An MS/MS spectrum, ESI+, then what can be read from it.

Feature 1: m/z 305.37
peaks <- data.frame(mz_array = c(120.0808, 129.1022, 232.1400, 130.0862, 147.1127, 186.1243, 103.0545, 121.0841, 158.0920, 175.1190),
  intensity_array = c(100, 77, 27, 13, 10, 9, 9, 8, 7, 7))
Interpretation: Fragments with one fitting formula: 103.0545 C8H7+. tR 2.0 min.

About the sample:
Organisms in the study include: Homo sapiens, Felis catus
MS platform: qExactive
This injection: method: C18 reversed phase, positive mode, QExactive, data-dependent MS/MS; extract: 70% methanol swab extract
Project: Fermentation Festival Samples GNPS
Tags: Fermentation
